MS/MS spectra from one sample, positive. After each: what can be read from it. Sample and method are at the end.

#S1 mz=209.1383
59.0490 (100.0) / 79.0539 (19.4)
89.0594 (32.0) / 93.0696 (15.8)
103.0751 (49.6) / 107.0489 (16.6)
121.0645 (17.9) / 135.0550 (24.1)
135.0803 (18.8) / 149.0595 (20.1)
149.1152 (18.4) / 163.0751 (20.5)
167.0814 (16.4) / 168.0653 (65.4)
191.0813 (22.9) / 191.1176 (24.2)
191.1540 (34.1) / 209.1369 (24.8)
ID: Likely formula C9H20O5 ([M+H]+, ion C9H21O5+). tR 2.7 min.

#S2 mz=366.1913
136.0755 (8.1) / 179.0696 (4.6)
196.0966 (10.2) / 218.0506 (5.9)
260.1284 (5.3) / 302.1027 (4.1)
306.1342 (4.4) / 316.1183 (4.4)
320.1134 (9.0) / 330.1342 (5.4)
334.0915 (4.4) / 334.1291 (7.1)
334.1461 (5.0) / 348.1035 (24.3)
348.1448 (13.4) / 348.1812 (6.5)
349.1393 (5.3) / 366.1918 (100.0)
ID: Losses from the precursor: H2O to 348.1812. Low-mass fragments fit 136.0755 C8H10NO+. tR 3.2 min.

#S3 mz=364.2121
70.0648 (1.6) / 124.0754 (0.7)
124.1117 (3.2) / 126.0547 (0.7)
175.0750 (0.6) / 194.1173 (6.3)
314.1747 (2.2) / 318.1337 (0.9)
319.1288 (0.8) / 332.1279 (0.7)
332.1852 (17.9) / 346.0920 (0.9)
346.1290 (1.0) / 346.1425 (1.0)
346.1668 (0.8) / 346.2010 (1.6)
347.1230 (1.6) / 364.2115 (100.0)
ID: Likely formula C20H29NO5 ([M+H]+, ion C20H30NO5+). Estimated probability 0.80. tR 2.9 min.
Peak assignments: 70.0648 C4H8N+; 124.0754 C7H10NO+; 124.1117 C8H14N+; 126.0547 C6H8NO2+; 194.1173 C11H16NO2+; 314.1747 C19H24NO3+ loss of CH6O2; 332.1852 C19H26NO4+ loss of CH4O; 346.2010 C20H28NO4+ loss of H2O; 364.2115 precursor

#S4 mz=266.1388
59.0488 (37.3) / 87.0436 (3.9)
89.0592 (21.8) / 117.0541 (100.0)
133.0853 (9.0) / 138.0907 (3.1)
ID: Best ion formula, uncertain: C14H20NO4+. Estimated probability 0.62. tR 3.2 min.
Peak assignments: 59.0488 C3H7O+; 117.0541 C5H9O3+

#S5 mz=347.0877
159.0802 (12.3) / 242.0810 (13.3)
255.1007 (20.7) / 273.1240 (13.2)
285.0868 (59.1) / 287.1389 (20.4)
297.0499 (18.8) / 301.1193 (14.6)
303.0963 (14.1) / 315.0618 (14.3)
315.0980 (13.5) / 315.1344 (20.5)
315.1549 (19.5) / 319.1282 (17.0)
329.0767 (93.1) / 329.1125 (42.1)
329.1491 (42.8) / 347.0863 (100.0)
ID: Likely formula C16H14N2O7 ([M+H]+, ion C16H15N2O7+). Estimated probability 0.88. tR 2.6 min.
Candidates for C16H14N2O7 [M+H]+, with the chance of each: COC(=O)c1c(C)nc(CO)c(C(=O)O)c1-c1ccccc1[N+](=O)[O-] (0.19); other (0.81)
Peak assignments: 159.0802 C11H11O+; 242.0810 C14H12NO3+; 285.0868 C15H13N2O4+ loss of CH2O3; 297.0499 C15H9N2O5+ loss of CH6O2; 303.0963 C15H15N2O5+ loss of CO2; 329.0767 C16H13N2O6+ loss of H2O; 347.0863 precursor

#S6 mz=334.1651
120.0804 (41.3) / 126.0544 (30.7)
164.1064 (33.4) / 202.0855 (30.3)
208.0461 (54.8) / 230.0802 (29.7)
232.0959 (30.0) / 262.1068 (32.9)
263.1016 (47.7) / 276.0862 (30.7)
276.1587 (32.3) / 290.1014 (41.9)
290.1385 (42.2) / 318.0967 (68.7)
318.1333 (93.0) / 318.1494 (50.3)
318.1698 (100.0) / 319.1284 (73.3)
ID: Composition C18H24NO5+; not identified further. Estimated probability 0.97. tR 2.7 min.
Peak assignments: 120.0804 C8H10N+; 126.0544 C6H8NO2+; 164.1064 C10H14NO+; 202.0855 C12H12NO2+; 230.0802 C13H12NO3+; 232.0959 C13H14NO3+; 262.1068 C14H16NO4+ loss of C4H8O; 276.0862 C14H14NO5+ loss of C4H10; 276.1587 C16H22NO3+ loss of C2H2O2; 290.1014 C15H16NO5+ loss of C3H8; 290.1385 C16H20NO4+ loss of C2H4O; 318.1333 C17H20NO5+ loss of CH4

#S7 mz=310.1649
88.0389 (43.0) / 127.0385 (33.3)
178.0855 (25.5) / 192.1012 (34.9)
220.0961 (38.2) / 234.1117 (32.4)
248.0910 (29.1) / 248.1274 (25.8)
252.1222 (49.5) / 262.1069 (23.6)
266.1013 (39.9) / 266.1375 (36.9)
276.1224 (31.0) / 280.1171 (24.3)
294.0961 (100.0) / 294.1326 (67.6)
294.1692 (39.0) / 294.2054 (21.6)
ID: Best ion formula, uncertain: C16H24NO5+. Estimated probability 0.72. tR 3.0 min.
Peak assignments: 88.0389 C3H6NO2+; 127.0385 C6H7O3+; 178.0855 C10H12NO2+; 192.1012 C11H14NO2+; 220.0961 C12H14NO3+ loss of C4H10O2; 234.1117 C13H16NO3+ loss of C3H8O2; 248.0910 C13H14NO4+ loss of C3H10O; 248.1274 C14H18NO3+ loss of C2H6O2; 252.1222 C13H18NO4+ loss of C3H6O; 262.1069 C14H16NO4+ loss of C2H8O; 266.1013 C13H16NO5+ loss of C3H8; 266.1375 C14H20NO4+ loss of C2H4O; 276.1224 C15H18NO4+ loss of CH6O; 280.1171 C14H18NO5+ loss of C2H6; 294.1326 C15H20NO5+ loss of CH4

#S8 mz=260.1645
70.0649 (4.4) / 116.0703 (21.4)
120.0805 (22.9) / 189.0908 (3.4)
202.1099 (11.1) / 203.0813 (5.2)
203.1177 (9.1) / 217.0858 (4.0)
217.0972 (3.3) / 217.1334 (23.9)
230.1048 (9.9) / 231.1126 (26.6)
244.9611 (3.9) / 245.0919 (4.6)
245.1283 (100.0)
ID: Low-mass fragments fit 120.0805 C8H10N+, 116.0703 C5H10NO2+. tR 2.7 min.

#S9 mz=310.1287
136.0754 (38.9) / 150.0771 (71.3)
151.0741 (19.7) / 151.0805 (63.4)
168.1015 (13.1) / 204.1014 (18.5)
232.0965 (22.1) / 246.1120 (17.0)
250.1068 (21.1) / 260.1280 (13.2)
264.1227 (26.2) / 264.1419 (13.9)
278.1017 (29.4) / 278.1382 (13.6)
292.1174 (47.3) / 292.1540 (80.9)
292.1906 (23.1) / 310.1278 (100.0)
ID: Best ion formula, uncertain: C15H20NO6+. tR 3.4 min.

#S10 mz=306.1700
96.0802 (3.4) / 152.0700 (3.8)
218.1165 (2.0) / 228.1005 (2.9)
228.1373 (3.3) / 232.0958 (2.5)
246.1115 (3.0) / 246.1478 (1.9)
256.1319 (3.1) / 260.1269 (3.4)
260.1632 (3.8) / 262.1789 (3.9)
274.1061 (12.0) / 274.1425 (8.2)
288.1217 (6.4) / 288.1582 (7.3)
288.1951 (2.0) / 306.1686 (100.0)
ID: Composition C17H24NO4+; not identified further. Estimated probability 0.99. tR 3.1 min.
Peak assignments: 96.0802 C6H10N+; 152.0700 C8H10NO2+; 218.1165 C13H16NO2+ loss of C4H8O2; 228.1373 C15H18NO+ loss of C2H6O3; 232.0958 C13H14NO3+ loss of C4H10O; 246.1115 C14H16NO3+ loss of C3H8O; 246.1478 C15H20NO2+ loss of C2H4O2; 256.1319 C16H18NO2+ loss of CH6O2; 260.1269 C15H18NO3+ loss of C2H6O; 260.1632 C16H22NO2+ loss of CH2O2; 262.1789 C16H24NO2+ loss of CO2; 274.1425 C16H20NO3+ loss of CH4O; 288.1582 C17H22NO3+ loss of H2O; 306.1686 precursor

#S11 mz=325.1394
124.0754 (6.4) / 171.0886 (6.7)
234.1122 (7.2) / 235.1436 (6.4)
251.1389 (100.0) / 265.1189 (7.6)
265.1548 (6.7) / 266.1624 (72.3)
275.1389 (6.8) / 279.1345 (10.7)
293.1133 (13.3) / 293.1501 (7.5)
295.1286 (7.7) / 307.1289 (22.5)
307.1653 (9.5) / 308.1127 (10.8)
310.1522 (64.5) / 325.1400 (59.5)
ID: Best ion formula, uncertain: C15H21N2O6+. tR 3.1 min.

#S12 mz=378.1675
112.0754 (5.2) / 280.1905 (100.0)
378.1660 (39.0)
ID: Losses from the precursor: H3PO4 to 280.1905. Low-mass fragments fit 112.0754 C6H10NO+. Formula candidates: C16H29NO7P+ (76% of fragment height). tR 3.2 min.

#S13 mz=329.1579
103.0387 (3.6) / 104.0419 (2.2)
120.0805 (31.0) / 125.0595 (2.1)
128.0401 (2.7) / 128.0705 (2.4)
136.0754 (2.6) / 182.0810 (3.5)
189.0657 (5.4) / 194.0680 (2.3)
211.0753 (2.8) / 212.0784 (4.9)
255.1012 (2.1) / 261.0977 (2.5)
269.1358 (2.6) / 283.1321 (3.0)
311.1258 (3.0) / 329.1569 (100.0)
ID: Low-mass fragments fit 136.0754 C8H10NO+, 128.0705 C6H10NO2+, 125.0595 C7H9O2+, 120.0805 C8H10N+, 103.0387 C4H7O3+. tR 2.9 min.

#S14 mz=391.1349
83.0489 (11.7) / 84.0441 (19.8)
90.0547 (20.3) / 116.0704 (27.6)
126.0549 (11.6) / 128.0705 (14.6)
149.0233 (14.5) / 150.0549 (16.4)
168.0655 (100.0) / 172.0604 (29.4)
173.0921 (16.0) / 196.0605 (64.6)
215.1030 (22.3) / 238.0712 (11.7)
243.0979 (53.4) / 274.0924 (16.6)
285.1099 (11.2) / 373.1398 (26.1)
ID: Best ion formula, uncertain: C15H23N2O10+. Estimated probability 0.73. tR 2.9 min.
Peak assignments: 83.0489 C5H7O+; 84.0441 C4H6NO+; 90.0547 C3H8NO2+; 116.0704 C5H10NO2+; 126.0549 C6H8NO2+; 128.0705 C6H10NO2+; 149.0233 C8H5O3+; 150.0549 C8H8NO2+; 168.0655 C8H10NO3+; 172.0604 C7H10NO4+; 173.0921 C7H13N2O3+; 196.0605 C9H10NO4+; 215.1030 C9H15N2O4+; 238.0712 C11H12NO5+; 243.0979 C10H15N2O5+; 274.0924 C11H16NO7+

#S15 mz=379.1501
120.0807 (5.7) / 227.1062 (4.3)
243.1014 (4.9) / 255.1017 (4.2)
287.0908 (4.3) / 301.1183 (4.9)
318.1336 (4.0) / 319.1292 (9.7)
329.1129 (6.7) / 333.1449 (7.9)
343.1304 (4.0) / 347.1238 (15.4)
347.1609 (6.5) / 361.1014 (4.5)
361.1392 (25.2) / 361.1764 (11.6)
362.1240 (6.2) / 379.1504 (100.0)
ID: Best ion formula, uncertain: C18H23N2O7+. Estimated probability 0.81. tR 3.1 min.
Peak assignments: 120.0807 C8H10N+; 227.1062 C15H15O2+; 243.1014 C15H15O3+; 255.1017 C16H15O3+; 287.0908 C16H15O5+ loss of C2H8N2O2; 301.1183 C16H17N2O4+ loss of C2H6O3; 318.1336 C17H20NO5+ loss of CH3NO2; 319.1292 C16H19N2O5+ loss of C2H4O2; 329.1129 C17H17N2O5+ loss of CH6O2; 333.1449 C17H21N2O5+ loss of CH2O2; 347.1238 C17H19N2O6+ loss of CH4O; 361.1392 C18H21N2O6+ loss of H2O; 379.1504 precursor

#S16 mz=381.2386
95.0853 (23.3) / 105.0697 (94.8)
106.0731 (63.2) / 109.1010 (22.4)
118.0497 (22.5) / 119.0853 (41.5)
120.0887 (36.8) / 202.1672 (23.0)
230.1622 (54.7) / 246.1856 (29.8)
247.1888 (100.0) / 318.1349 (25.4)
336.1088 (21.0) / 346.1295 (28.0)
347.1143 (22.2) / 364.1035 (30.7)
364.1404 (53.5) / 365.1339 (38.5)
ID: Best ion formula, uncertain: C20H33N2O5+. This ion alone may not settle the call. tR 3.2 min.

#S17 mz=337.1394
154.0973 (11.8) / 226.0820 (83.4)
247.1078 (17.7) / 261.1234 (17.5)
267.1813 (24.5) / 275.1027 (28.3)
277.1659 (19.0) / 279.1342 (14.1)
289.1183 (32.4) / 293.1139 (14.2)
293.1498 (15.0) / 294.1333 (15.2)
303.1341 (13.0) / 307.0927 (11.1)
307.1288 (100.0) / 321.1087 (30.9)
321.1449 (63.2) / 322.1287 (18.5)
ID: Composition C16H21N2O6+; not identified further. A better scan would help confirm this. tR 2.7 min.

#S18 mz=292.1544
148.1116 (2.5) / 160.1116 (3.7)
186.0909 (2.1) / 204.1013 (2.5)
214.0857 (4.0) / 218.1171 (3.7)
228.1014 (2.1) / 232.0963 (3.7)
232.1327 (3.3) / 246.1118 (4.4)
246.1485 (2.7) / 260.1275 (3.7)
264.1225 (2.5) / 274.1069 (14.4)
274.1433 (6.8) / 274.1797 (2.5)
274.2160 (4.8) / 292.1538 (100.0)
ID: Composition C16H22NO4+; not identified further. Estimated probability 0.97. tR 3.4 min.
Peak assignments: 148.1116 C10H14N+; 160.1116 C11H14N+; 186.0909 C12H12NO+; 204.1013 C12H14NO2+ loss of C4H8O2; 214.0857 C13H12NO2+ loss of C3H10O2; 218.1171 C13H16NO2+ loss of C3H6O2; 228.1014 C14H14NO2+ loss of C2H8O2; 232.0963 C13H14NO3+ loss of C3H8O; 232.1327 C14H18NO2+ loss of C2H4O2; 246.1118 C14H16NO3+ loss of C2H6O; 246.1485 C15H20NO2+ loss of CH2O2; 260.1275 C15H18NO3+ loss of CH4O; 264.1225 C14H18NO4+ loss of C2H4; 274.1433 C16H20NO3+ loss of H2O; 292.1538 precursor

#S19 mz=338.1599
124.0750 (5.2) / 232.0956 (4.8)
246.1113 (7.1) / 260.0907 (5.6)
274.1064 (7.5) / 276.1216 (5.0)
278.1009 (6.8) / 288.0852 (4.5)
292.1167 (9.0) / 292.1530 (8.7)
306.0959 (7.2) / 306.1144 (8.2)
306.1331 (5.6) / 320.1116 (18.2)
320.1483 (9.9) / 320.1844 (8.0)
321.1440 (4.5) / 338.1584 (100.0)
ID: Best ion formula, uncertain: C17H24NO6+. Estimated probability 0.88. tR 3.2 min.
Peak assignments: 124.0750 C7H10NO+; 232.0956 C13H14NO3+; 246.1113 C14H16NO3+ loss of C3H8O3; 260.0907 C14H14NO4+ loss of C3H10O2; 274.1064 C15H16NO4+ loss of C2H8O2; 278.1009 C14H16NO5+ loss of C3H8O; 292.1167 C15H18NO5+ loss of C2H6O; 292.1530 C16H22NO4+ loss of CH2O2; 306.1331 C16H20NO5+ loss of CH4O; 320.1483 C17H22NO5+ loss of H2O; 338.1584 precursor

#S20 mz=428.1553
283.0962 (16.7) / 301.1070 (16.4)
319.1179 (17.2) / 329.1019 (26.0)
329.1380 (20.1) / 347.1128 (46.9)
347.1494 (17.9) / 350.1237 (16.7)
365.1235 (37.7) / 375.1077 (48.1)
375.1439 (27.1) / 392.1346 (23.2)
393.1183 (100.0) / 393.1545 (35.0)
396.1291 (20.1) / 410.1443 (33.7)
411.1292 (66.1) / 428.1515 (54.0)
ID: Losses from the precursor: NH3 to 411.1292, H2O to 410.1443, H2O + NH3 to 393.1183, 2 H2O to 392.1346. tR 3.3 min.

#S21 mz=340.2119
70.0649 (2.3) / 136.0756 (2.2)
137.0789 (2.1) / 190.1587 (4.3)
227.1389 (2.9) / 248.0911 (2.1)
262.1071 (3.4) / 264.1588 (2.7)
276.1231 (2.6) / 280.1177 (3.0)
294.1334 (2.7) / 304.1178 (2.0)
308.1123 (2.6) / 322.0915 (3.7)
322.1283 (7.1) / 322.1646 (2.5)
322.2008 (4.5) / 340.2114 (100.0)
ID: Best ion formula, uncertain: C18H30NO5+. tR 3.0 min.

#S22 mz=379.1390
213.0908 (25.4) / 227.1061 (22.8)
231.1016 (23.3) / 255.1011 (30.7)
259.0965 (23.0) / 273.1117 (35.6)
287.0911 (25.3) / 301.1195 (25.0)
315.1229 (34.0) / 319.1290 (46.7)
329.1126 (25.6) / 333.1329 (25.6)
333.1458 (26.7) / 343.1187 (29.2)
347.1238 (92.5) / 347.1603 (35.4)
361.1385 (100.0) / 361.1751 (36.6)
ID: Best ion formula, uncertain: C19H23O8+. This spectrum alone may not be enough to confirm it. Estimated probability 0.68. tR 3.5 min.
Peak assignments: 213.0908 C14H13O2+; 227.1061 C15H15O2+; 231.1016 C14H15O3+; 255.1011 C16H15O3+; 259.0965 C15H15O4+; 273.1117 C16H17O4+; 287.0911 C16H15O5+ loss of C3H8O3; 315.1229 C18H19O5+ loss of CH2O2 + H2O; 333.1329 C18H21O6+ loss of CH2O2

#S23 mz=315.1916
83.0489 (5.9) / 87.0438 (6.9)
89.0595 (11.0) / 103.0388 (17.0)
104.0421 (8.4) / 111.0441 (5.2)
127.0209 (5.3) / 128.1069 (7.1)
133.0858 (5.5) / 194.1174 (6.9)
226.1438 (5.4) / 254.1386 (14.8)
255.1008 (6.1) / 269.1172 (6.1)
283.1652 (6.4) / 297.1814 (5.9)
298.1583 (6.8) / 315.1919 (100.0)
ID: Losses from the precursor: H2O to 297.1814, CH4O to 283.1652. Formula candidates: C15H27N2O5+ (67% of fragment height). The first would be C15H26N2O5 as [M+H]+. Under C15H27N2O5+: main product ions: 283.1652 C14H23N2O4+, 254.1386 C13H20NO4+, 226.1438 C12H20NO3+, 194.1174 C11H16NO2+, 133.0858 C6H13O3+, 128.1069 C7H14NO+, 111.0441 C6H7O2+, 103.0388 C4H7O3+, 89.0595 C4H9O2+, 87.0438 C4H7O2+, 83.0489 C5H7O+. tR 2.8 min.

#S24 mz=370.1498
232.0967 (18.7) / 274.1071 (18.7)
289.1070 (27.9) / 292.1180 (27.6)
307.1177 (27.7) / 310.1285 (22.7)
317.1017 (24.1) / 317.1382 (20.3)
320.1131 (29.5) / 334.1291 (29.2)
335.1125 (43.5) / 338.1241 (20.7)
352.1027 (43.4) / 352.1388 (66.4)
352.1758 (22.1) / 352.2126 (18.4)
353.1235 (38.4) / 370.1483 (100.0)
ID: Best ion formula, uncertain: C17H24NO8+. Estimated probability 0.89. tR 3.3 min.
Peak assignments: 232.0967 C13H14NO3+; 274.1071 C15H16NO4+ loss of C2H8O4; 289.1070 C16H17O5+ loss of CH7NO3; 292.1180 C15H18NO5+ loss of C2H6O3; 307.1177 C16H19O6+ loss of CH5NO2; 310.1285 C15H20NO6+ loss of C2H4O2; 317.1017 C17H17O6+ loss of 2 H2O + NH3; 320.1131 C16H18NO6+ loss of CH6O2; 335.1125 C17H19O7+ loss of H2O + NH3; 352.1388 C17H22NO7+ loss of H2O; 353.1235 C17H21O8+ loss of NH3; 370.1483 precursor

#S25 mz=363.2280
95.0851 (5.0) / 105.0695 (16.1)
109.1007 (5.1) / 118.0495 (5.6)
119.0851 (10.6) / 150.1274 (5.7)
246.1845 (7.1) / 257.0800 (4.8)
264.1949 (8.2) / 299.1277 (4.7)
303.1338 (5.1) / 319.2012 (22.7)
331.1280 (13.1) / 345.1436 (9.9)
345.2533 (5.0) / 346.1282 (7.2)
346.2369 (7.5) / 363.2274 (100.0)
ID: Low-mass fragments fit 150.1274 C10H16N+, 119.0851 C9H11+, 118.0495 C4H8NO3+, 109.1007 C8H13+, 105.0695 C8H9+, 95.0851 C7H11+. tR 3.5 min.

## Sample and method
MS platform: Orbitrap Fusion Lumos
Material: marine dissolved organic matter
Method: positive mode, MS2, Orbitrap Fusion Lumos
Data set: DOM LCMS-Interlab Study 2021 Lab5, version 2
